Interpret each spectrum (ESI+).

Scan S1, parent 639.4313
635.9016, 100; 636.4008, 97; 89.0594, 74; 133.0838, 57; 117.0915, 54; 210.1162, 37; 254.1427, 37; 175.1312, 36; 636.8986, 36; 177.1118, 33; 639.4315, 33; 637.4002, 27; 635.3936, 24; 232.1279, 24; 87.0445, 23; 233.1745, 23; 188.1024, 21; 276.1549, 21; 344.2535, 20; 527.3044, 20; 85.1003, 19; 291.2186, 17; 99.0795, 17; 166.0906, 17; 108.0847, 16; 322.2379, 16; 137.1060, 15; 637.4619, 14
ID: Low-mass fragments fit 117.0915 C6H13O2+, 89.0594 C4H9O2+, 87.0445 C4H7O2+, 85.1003 C6H13+. Often a marker: 89.0594 (polyethylene glycol unit); isomers are possible. It comes off at 7.4 min.

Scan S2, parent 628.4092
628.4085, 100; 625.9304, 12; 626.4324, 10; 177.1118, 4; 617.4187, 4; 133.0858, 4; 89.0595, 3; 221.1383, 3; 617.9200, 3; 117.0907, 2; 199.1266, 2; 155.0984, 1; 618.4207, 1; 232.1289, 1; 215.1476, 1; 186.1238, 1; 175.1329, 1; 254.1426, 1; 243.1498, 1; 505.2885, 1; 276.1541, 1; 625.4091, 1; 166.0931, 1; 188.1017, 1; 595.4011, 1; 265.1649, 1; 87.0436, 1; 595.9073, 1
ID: Best ion formula, uncertain: C30H62NO10S+. This scan alone may not settle the call. It comes off at 7.4 min.

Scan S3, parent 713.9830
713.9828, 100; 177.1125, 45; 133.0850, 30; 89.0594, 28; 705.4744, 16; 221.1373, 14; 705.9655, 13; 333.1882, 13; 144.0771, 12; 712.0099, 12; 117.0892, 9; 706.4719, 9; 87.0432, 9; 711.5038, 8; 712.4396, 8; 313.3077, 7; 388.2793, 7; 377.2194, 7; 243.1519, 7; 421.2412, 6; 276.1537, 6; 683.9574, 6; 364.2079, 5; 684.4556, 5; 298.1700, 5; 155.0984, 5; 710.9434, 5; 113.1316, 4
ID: Low-mass fragments fit 113.1316 C8H17+, 89.0594 C4H9O2+, 87.0432 C4H7O2+. Often a marker: 89.0594 (polyethylene glycol unit); isomers are possible. It comes off at 7.3 min.

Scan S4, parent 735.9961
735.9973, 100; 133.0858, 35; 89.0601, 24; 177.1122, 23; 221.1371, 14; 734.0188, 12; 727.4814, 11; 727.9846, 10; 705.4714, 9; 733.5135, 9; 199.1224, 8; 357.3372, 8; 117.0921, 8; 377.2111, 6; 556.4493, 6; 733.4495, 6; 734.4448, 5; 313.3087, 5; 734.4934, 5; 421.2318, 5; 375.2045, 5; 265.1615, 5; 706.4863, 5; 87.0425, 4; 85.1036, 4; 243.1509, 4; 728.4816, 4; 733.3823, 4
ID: Low-mass fragments fit 133.0858 C6H13O3+, 89.0601 C4H9O2+. Often a marker: 133.0858 (polyethylene glycol unit), 89.0601 (polyethylene glycol unit); isomers are possible. It comes off at 7.3 min.

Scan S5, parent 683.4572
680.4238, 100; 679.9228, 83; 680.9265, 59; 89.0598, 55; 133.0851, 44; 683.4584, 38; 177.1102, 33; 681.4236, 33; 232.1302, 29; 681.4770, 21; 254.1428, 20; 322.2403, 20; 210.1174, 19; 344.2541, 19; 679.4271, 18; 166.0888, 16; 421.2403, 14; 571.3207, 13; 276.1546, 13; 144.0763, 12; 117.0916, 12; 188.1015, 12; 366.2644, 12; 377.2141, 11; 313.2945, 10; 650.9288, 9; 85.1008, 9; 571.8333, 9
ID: Low-mass fragments fit 144.0763 C5H10N3O2+, 89.0598 C4H9O2+, 85.1008 C6H13+. Often a marker: 89.0598 (polyethylene glycol unit); isomers are possible. It comes off at 7.4 min.

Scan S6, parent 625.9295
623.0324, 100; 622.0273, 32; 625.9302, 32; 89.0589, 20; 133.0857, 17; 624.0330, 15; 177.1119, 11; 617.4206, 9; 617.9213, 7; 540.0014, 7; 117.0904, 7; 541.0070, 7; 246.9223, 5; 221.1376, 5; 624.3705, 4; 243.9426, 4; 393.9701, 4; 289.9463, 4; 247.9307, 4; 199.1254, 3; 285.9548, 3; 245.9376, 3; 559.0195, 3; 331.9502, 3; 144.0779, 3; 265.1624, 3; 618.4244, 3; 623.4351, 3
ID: Low-mass fragments fit 133.0857 C6H13O3+, 89.0589 C4H9O2+. Often a marker: 133.0857 (polyethylene glycol unit), 89.0589 (polyethylene glycol unit); isomers are possible. It comes off at 7.4 min.

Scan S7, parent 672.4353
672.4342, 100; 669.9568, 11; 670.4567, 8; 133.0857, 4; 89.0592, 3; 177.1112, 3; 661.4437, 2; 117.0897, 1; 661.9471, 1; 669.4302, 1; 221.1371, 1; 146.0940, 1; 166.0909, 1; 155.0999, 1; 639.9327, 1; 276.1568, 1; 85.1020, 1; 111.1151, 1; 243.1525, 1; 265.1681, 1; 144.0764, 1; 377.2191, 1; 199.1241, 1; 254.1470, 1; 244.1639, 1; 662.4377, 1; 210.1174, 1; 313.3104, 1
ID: Low-mass fragments fit 144.0764 C5H10N3O2+, 133.0857 C6H13O3+, 89.0592 C4H9O2+. Often a marker: 133.0857 (polyethylene glycol unit), 89.0592 (polyethylene glycol unit); isomers are possible. It comes off at 7.4 min.

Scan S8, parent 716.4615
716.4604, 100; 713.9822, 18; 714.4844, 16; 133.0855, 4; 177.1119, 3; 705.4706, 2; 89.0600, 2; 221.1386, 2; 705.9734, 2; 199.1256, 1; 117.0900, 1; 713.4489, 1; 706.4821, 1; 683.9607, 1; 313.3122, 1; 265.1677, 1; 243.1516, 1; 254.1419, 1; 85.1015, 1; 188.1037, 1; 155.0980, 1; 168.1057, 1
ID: Best ion formula, uncertain: C34H70NO12S+. This scan alone may not settle the call. It comes off at 7.3 min.

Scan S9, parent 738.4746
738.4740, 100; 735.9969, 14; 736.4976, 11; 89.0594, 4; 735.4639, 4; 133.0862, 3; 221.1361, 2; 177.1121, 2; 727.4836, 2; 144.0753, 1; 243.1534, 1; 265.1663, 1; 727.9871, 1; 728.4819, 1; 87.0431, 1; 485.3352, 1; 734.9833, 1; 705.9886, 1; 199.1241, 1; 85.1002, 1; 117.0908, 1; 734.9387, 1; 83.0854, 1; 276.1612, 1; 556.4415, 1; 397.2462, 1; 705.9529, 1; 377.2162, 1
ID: Low-mass fragments fit 133.0862 C6H13O3+, 89.0594 C4H9O2+, 87.0431 C4H7O2+. Often a marker: 133.0862 (polyethylene glycol unit), 89.0594 (polyethylene glycol unit); isomers are possible. It comes off at 7.3 min.

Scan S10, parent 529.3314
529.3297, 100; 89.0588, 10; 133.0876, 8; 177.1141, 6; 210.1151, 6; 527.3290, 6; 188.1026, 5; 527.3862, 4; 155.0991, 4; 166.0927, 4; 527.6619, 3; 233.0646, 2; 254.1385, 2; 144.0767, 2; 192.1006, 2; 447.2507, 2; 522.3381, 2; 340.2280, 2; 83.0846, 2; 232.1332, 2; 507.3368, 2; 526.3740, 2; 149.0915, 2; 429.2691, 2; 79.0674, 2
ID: Low-mass fragments fit 149.0915 C5H13N2O3+, 144.0767 C5H10N3O2+, 89.0588 C4H9O2+. Often a marker: 89.0588 (polyethylene glycol unit); isomers are possible. It comes off at 7.3 min.

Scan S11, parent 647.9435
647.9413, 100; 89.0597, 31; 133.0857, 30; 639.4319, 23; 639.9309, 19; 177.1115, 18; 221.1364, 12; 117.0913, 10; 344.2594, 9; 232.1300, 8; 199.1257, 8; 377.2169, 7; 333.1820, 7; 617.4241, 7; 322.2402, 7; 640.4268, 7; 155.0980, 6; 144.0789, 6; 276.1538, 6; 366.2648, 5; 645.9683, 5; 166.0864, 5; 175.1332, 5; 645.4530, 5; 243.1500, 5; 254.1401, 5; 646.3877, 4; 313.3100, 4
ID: Low-mass fragments fit 166.0864 C9H12NO2+, 133.0857 C6H13O3+, 117.0913 C6H13O2+, 89.0597 C4H9O2+. Often a marker: 133.0857 (polyethylene glycol unit), 89.0597 (polyethylene glycol unit); isomers are possible. It comes off at 7.4 min.

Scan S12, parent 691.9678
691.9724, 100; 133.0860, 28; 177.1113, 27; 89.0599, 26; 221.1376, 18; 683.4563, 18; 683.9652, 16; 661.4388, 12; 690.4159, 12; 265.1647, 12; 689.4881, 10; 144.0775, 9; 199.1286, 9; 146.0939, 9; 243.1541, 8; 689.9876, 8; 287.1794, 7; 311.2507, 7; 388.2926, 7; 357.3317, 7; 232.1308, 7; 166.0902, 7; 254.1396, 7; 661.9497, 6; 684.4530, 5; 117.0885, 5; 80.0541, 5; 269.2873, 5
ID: Low-mass fragments fit 133.0860 C6H13O3+, 89.0599 C4H9O2+. Often a marker: 133.0860 (polyethylene glycol unit), 89.0599 (polyethylene glycol unit); isomers are possible. It comes off at 7.4 min.

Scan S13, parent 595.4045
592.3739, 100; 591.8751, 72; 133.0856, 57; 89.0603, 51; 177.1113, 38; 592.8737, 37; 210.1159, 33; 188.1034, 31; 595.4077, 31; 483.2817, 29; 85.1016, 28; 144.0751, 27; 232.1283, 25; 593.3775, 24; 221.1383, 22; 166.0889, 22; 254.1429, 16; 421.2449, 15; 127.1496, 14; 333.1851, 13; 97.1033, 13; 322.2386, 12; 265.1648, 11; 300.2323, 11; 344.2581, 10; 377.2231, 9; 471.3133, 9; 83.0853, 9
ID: Low-mass fragments fit 133.0856 C6H13O3+, 85.1016 C6H13+, 83.0853 C6H11+. Often a marker: 133.0856 (polyethylene glycol unit); isomers are possible. It comes off at 7.4 min.

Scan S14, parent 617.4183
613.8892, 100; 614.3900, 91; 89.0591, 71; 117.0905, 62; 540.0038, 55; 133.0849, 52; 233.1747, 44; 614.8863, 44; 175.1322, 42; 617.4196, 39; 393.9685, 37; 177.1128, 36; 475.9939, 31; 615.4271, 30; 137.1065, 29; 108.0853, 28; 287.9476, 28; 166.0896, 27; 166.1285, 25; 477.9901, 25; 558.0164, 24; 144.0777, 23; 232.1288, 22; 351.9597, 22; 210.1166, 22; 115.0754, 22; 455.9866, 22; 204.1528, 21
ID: Low-mass fragments fit 137.1065 C8H13N2+, 115.0754 C6H11O2+, 89.0591 C4H9O2+. Often a marker: 89.0591 (polyethylene glycol unit); isomers are possible. It comes off at 7.4 min.

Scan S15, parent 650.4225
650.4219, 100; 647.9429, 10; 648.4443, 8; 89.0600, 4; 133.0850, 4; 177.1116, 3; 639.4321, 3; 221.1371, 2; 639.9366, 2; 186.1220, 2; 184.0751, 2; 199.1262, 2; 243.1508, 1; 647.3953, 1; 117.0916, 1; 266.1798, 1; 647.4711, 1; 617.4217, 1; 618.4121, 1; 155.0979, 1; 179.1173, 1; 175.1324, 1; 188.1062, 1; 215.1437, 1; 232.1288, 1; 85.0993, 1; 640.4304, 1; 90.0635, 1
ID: Low-mass fragments fit 117.0916 C6H13O2+, 89.0600 C4H9O2+. Often a marker: 89.0600 (polyethylene glycol unit); isomers are possible. It comes off at 7.4 min.
